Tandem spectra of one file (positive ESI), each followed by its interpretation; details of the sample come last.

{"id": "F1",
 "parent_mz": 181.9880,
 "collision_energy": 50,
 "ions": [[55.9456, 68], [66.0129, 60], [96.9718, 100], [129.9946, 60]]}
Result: Reads as inorganic or metal-containing ion. A better scan would help confirm this. Observed at 0.1 min.

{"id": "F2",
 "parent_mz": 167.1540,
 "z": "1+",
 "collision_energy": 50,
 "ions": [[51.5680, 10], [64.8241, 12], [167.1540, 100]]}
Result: Ion formula C10H19N2+; adduct and structure open. A better scan would help confirm this. Observed at 0.1 min.

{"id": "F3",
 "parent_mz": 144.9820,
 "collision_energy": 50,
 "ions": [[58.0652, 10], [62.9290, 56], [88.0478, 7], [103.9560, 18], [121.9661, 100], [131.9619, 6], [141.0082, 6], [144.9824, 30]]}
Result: Reads as inorganic or metal-containing ion. A better scan would help confirm this. Observed at 0.0 min.

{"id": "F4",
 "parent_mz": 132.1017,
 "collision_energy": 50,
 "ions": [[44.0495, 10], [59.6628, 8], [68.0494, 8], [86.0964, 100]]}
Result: Likely Leucine, CC(C)CC(N)C(=O)O or a close isomer (C6H13NO2, [M+H]+). Observed at 0.0 min.
Structure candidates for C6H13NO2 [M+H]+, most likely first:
  0.82 Leucine, CC(C)CC(N)C(=O)O
  0.18 something else
Annotated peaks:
  m/z 86.0964 C5H12N+
  m/z 68.0494 C4H6N+
  m/z 44.0495 C2H6N+

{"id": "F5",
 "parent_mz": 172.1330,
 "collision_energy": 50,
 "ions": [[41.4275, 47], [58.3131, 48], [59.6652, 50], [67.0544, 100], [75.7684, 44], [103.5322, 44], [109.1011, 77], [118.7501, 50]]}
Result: Ion formula C9H18NO2+; adduct and structure open. Much of the strong signal is not assigned to this ion. Observed at 0.0 min.

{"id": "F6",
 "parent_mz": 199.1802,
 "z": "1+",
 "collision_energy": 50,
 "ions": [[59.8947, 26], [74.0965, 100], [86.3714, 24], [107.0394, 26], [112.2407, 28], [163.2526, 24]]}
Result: Likely formula C11H22N2O ([M+H]+, ion C11H23N2O+). Much of the strong signal is not assigned to this ion. Observed at 0.1 min.

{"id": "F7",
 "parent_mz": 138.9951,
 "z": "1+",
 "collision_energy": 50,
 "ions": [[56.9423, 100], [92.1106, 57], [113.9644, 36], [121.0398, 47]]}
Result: Reads as inorganic or metal-containing ion. A better scan would help confirm this. Observed at 0.1 min.

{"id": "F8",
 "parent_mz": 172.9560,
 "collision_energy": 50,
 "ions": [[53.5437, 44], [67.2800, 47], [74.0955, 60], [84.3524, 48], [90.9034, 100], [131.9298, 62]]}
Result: Reads as inorganic or metal-containing ion. A better scan would help confirm this. Observed at 0.1 min.

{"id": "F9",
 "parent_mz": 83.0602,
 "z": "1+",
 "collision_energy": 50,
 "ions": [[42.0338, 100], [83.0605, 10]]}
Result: Ion formula C4H7N2+; adduct and structure open. A better scan would help confirm this. Observed at 0.0 min.
Annotated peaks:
  m/z 83.0605 C4H7N2+ (precursor)
  m/z 42.0338 C2H4N+

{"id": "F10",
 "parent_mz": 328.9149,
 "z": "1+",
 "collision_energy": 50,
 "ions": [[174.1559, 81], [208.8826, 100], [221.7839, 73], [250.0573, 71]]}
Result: Reads as inorganic or metal-containing ion. A better scan would help confirm this. Observed at 0.1 min.

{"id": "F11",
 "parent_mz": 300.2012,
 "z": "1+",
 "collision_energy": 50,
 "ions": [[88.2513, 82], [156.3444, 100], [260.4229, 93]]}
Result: Ion formula C12H30NO7+; adduct and structure open. A better scan would help confirm this. Much of the strong signal is not assigned to this ion. Observed at 0.1 min.

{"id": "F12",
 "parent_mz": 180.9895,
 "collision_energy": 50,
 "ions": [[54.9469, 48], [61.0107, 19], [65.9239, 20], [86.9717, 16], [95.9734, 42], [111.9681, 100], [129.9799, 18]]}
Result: Reads as inorganic or metal-containing ion. Observed at 0.0 min.

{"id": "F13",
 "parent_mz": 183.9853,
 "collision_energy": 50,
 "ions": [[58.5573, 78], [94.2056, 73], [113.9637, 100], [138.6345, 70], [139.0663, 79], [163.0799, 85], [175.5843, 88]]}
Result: Reads as inorganic or metal-containing ion. A better scan would help confirm this. Observed at 0.1 min.

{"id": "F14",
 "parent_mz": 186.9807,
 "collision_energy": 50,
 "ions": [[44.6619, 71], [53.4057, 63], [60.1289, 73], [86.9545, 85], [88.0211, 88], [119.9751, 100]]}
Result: Reads as inorganic or metal-containing ion. A better scan would help confirm this. Observed at 0.1 min.

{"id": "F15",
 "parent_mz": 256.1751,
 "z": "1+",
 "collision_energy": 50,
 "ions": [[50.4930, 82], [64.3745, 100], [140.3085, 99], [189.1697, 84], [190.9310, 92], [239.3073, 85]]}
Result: Ion formula probably C10H26NO6+. This ion alone may not settle the call. Much of the strong signal is not assigned to this ion. Observed at 0.1 min.

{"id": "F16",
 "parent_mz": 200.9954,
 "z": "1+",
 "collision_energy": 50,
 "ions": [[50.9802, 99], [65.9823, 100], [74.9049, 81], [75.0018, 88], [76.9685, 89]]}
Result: Reads as inorganic or metal-containing ion. Observed at 0.1 min.

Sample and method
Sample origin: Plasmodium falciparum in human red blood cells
Mass spectrometer: Thermo Orbitrap Exploris 240
Time: 12 h
Dose: 41 µM
Health: infected
Strain: PfD7-GFP
Material: red blood cells
Sample: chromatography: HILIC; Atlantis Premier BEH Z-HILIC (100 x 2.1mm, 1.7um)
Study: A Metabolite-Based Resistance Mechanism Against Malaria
